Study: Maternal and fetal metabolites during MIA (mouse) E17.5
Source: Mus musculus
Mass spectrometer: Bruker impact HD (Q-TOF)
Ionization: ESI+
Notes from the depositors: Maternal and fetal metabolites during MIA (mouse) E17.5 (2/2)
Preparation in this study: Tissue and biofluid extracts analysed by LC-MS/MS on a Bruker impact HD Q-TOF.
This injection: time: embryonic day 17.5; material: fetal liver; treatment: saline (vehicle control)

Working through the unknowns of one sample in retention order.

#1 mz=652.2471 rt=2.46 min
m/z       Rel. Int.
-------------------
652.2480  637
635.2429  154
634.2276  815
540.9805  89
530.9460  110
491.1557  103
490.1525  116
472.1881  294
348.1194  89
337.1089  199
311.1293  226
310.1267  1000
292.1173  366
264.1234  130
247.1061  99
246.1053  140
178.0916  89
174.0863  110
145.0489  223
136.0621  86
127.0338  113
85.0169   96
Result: Fragments: 337.1089 C20H17O5+, 292.1173 C15H18NO5+, 145.0489 C6H9O4+. Best ion formula, uncertain: C27H42NO17+.

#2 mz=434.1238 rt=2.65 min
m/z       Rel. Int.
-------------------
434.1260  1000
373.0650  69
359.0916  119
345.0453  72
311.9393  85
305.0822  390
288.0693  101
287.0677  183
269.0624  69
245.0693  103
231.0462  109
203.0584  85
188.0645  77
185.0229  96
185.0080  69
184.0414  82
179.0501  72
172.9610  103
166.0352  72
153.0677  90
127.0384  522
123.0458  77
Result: Neutral losses: C2H5NO2 to 359.0916, C5H7NO3 to 305.0822, C8H13NO5 to 231.0462.

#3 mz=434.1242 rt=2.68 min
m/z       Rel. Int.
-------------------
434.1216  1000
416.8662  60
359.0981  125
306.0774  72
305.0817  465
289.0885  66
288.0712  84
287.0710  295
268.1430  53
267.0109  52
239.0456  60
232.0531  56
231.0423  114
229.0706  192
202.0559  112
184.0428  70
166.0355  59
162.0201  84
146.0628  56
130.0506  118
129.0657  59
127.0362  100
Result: Neutral losses: C5H7NO3 to 305.0817. Small ions: 130.0506 C5H8NO3+, 129.0657 C5H9N2O2+.

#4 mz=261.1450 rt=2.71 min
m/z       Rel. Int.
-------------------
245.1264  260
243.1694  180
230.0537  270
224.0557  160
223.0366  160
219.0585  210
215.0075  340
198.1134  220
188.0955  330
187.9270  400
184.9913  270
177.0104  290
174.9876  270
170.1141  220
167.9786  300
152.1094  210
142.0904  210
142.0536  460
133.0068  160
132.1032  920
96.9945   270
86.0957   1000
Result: Neutral losses: C5H7NO3 to 132.1032. Small ions: 132.1032 C6H14NO2+, 86.0957 C5H12N+. Commonly read as 86.0957 (leucine or isoleucine immonium), though other structures fit.

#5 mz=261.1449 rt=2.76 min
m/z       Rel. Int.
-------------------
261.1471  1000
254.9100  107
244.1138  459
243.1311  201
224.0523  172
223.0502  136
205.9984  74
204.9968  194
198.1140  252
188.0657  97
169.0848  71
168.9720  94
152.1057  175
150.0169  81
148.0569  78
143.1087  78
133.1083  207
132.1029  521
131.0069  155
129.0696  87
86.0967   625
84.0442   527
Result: [M+H]+ of C11H20N2O5; a weak lead is gamma-Glutamylleucine, CC(C)CC(NC(=O)CCC(N)C(=O)O)C(=O)O or something close to it.

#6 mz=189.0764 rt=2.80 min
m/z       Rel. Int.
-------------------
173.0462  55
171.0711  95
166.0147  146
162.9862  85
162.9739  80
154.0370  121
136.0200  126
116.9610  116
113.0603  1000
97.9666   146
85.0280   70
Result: Ion C8H13O5+, likely [M+H]+ of C8H12O5; structure open. This scan alone may not settle the call.

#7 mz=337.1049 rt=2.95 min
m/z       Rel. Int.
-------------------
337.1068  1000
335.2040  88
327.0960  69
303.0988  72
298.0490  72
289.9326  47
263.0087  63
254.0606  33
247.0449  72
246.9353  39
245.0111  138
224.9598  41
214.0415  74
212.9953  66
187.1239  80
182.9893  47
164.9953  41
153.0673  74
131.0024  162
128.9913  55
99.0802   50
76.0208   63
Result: Best ion formula, uncertain: C18H18NaO5+. This ion alone may not settle the call.

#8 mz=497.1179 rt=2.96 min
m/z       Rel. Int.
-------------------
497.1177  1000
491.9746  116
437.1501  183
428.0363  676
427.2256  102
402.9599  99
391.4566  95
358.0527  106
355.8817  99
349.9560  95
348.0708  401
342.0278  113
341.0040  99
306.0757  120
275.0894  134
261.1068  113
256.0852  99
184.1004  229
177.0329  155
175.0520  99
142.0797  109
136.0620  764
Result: Best ion formula, uncertain: C18H22N6O9P+.
Chance of each structure for C18H21N6O9P [M+H]+: 2-Amino-3-hydroxy-4-methylbenzoyl-AMP, Cc1ccc(C(=O)OP(=O)(O)OCC2OC(n3cnc4c(N)ncnc43)C(O)C2O)c(N)c1O, p=0.39; Cc1ncc(COP(=O)(O)OC2C(CO)OC(n3cnc4c(N)ncnc43)C2O)c(C=O)c1O, p=0.03; other, p=0.58
